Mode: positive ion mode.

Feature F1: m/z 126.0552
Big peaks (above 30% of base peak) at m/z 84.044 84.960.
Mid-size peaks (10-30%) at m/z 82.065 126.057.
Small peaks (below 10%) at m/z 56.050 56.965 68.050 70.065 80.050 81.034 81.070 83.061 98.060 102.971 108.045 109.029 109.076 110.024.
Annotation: Tentative composition C6H8NO2+. Much of the strong signal is not assigned to this ion. Elutes at 2.2 min.

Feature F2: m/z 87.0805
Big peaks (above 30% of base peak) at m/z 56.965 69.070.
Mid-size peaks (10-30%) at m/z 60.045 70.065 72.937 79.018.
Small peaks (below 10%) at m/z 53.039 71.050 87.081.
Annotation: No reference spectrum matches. Formula: undetermined. Losses from the precursor: H2O to 69.070. Fragments with one fitting formula: 71.050 C4H7O+, 69.070 C5H9+. Elutes at 1.9 min.

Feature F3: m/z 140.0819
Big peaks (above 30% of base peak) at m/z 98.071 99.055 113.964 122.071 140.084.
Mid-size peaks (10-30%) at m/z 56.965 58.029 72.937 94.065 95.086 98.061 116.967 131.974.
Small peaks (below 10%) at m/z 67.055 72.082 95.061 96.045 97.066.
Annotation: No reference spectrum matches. Formula: undetermined. Losses from the precursor: H2O to 122.071, C2H2O to 98.071. Fragments with one fitting formula: 99.055 C4H7N2O+, 95.086 C7H11+, 58.029 C2H4NO+. Elutes at 2.2 min.

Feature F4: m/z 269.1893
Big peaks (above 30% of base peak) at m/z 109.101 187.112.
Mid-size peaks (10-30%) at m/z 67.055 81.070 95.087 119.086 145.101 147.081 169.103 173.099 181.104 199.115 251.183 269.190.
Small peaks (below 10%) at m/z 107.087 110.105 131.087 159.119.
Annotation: C19H25O+; most likely C19H26O2 as [M+H-H2O]+. No structure assigned. This scan alone may not settle the call. Confidence 0.77. Elutes at 3.9 min.

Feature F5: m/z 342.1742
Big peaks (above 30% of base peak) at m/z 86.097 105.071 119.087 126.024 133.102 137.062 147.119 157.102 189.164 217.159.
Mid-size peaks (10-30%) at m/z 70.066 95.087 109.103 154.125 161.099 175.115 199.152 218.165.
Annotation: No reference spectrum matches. Formula: undetermined. Fragments with one fitting formula: 157.102 C12H13+, 133.102 C10H13+. Elutes at 3.0 min.

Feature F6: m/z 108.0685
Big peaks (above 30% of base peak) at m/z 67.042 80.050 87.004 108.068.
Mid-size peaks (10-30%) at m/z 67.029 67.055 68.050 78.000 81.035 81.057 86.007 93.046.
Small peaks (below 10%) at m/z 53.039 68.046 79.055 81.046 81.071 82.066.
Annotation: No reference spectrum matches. Formula: undetermined. Losses from the precursor: HCN to 81.057. Fragments with one fitting formula: 80.050 C5H6N+, 68.050 C4H6N+, 67.055 C5H7+. Elutes at 2.1 min.

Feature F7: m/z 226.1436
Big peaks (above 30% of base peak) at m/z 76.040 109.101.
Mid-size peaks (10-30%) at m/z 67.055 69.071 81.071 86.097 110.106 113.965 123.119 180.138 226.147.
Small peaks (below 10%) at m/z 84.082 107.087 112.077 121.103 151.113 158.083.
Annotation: Ion formula C12H20NO3+; adduct and structure open. This scan alone may not settle the call. Confidence 0.97. Elutes at 2.3 min.

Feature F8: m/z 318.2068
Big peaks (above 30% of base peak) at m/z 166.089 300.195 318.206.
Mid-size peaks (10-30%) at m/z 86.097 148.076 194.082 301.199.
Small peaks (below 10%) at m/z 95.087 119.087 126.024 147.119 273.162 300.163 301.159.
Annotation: Ion formula C19H28NO3+; adduct and structure open. This scan alone may not settle the call. Confidence 0.96. Elutes at 2.8 min.

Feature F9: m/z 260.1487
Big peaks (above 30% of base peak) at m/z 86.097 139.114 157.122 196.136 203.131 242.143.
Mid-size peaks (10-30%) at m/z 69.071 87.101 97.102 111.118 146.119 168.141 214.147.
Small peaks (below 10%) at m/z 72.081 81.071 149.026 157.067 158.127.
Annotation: Ion formula C12H22NO5+; adduct and structure open. This scan alone may not settle the call. Elutes at 2.6 min.

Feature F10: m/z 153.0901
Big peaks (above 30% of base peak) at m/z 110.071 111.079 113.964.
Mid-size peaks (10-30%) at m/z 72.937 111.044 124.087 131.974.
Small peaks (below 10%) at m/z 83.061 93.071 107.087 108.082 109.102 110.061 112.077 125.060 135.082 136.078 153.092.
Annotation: Ion formula C9H13O2+; adduct and structure open. This scan alone may not settle the call. Elutes at 2.2 min.

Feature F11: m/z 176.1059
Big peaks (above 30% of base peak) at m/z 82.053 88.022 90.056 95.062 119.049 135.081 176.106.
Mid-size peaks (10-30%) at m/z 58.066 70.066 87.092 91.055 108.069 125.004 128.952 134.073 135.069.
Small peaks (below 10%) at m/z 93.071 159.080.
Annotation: Tentative composition C11H14NO+. This spectrum alone may not be enough to confirm it. Elutes at 2.3 min.

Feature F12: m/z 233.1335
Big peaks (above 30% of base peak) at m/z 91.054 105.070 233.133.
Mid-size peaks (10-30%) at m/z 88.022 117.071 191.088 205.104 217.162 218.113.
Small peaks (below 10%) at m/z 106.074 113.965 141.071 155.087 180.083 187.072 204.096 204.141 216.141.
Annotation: Ion formula C18H17+; adduct and structure open. This scan alone may not settle the call. Elutes at 3.8 min.

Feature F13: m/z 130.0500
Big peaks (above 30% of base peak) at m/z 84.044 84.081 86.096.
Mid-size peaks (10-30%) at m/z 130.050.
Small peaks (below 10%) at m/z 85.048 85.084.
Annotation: Likely Pyroglutamic acid, O=C1CCC(C(=O)O)N1 (C5H7NO3, [M+H]+). Elutes at 0.3 min.

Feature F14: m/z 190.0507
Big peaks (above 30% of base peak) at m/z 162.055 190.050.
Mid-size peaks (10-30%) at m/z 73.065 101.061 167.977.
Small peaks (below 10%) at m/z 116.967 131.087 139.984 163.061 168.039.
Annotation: C10H8NO3+; most likely C10H7NO3 as [M+H]+. No structure assigned. This scan alone may not settle the call. Confidence 0.91. Elutes at 2.7 min.
Chance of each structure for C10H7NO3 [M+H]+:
Kynurenic acid, O=C(O)c1cc(=O)c2ccccc2[nH]1 9%
8-hydroxy-2-quinolinecarboxylic acid, O=C(O)c1ccc2cccc(O)c2n1 7%
(8-hydroxyquinolin-2-yl) formate, O=COc1ccc2cccc(O)c2n1 6%
not listed 78%

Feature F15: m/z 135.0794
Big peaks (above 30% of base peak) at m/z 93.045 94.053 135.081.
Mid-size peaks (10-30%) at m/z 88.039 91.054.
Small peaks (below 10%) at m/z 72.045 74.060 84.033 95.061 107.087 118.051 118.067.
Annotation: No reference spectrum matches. Formula: undetermined. Fragments with one fitting formula: 95.061 C5H7N2+, 93.045 C5H5N2+, 91.054 C7H7+. Elutes at 2.0 min.

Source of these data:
Organism or sample type: Mus musculus
Mass spectrometer: Q-Exactive
Study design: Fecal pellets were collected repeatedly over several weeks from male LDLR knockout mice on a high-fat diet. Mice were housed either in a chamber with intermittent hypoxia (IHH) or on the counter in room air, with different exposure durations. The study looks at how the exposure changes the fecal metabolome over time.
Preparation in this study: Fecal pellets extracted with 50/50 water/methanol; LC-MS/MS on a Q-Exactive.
Sample: latitude and longitude as deposited: 32.84 N, 117.26 W; dose: 8 weeks; time: collection 8; material: feces; treatment: room air control; extract: 50/50 water/methanol; setting: On counter; cage: 4; genotype: LDLR knockout; medium: high-fat diet
Data set: Mouse Fecal Metabolites
